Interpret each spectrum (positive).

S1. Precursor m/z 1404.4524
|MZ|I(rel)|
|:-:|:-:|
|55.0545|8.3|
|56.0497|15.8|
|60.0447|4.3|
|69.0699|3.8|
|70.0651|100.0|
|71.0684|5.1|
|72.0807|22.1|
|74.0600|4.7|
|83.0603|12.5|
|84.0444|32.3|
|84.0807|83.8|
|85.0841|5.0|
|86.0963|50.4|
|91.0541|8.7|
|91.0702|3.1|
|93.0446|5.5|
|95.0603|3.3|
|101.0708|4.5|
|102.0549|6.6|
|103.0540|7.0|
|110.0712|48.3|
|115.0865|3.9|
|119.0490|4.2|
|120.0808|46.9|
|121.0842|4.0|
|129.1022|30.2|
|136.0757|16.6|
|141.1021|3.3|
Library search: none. No confident formula. Low-mass fragments fit 136.0757 C8H10NO+, 129.1022 C6H13N2O+, 120.0808 C8H10N+, 110.0712 C5H8N3+, 103.0540 C8H7+, 102.0549 C4H8NO2+, 93.0446 C5H5N2+, 91.0541 C7H7+, 86.0963 C5H12N+, 84.0807 C5H10N+, 84.0444 C4H6NO+, 83.0603 C4H7N2+, 72.0807 C4H10N+, 70.0651 C4H8N+, 56.0497 C3H6N+, 55.0545 C4H7+. Possible markers: 136.0757 (tyrosine immonium), 120.0808 (phenylalanine immonium), 110.0712 (histidine immonium). RT 5.5 min.

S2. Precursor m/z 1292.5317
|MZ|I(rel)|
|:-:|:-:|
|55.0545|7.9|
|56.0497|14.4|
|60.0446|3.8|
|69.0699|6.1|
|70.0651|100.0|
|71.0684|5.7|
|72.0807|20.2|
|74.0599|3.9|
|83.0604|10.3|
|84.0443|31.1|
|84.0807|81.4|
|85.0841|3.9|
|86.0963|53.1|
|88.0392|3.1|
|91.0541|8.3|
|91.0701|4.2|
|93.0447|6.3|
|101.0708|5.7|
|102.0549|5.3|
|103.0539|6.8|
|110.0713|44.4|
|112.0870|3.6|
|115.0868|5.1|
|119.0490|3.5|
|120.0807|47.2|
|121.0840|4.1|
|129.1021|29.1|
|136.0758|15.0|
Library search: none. No confident formula. Low-mass fragments fit 136.0758 C8H10NO+, 129.1021 C6H13N2O+, 120.0807 C8H10N+, 115.0868 C5H11N2O+, 110.0713 C5H8N3+, 103.0539 C8H7+, 102.0549 C4H8NO2+, 101.0708 C4H9N2O+, 93.0447 C5H5N2+, 91.0541 C7H7+, 86.0963 C5H12N+, 84.0807 C5H10N+, 84.0443 C4H6NO+, 83.0604 C4H7N2+, 72.0807 C4H10N+, 70.0651 C4H8N+, 69.0699 C5H9+, 56.0497 C3H6N+, 55.0545 C4H7+. Possible markers: 120.0807 (phenylalanine immonium), 110.0713 (histidine immonium), 86.0963 (leucine or isoleucine immonium). RT 5.5 min.

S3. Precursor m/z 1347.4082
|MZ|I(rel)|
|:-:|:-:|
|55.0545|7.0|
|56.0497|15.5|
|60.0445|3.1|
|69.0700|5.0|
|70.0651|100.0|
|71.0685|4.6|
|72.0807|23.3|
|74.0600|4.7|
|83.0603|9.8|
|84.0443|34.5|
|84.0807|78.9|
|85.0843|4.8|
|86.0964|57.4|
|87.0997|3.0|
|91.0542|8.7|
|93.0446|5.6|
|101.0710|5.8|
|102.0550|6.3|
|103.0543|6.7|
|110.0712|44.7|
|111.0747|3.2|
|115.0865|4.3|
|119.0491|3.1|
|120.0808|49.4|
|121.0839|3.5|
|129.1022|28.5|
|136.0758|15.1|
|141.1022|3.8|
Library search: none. No confident formula. Low-mass fragments fit 136.0758 C8H10NO+, 129.1022 C6H13N2O+, 120.0808 C8H10N+, 110.0712 C5H8N3+, 103.0543 C8H7+, 102.0550 C4H8NO2+, 101.0710 C4H9N2O+, 93.0446 C5H5N2+, 91.0542 C7H7+, 86.0964 C5H12N+, 84.0807 C5H10N+, 84.0443 C4H6NO+, 83.0603 C4H7N2+, 72.0807 C4H10N+, 70.0651 C4H8N+, 69.0700 C5H9+, 56.0497 C3H6N+, 55.0545 C4H7+. Possible markers: 136.0758 (tyrosine immonium), 120.0808 (phenylalanine immonium), 110.0712 (histidine immonium). RT 5.5 min.

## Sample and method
Source: Mus musculus
MS platform: Q Exactive
Study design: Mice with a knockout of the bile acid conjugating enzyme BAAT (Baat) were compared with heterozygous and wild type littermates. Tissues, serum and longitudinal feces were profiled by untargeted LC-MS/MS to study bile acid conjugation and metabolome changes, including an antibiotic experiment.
Material: blood serum
Extract: 70% methanol
Data set: BAAT knockout mouse metabolome
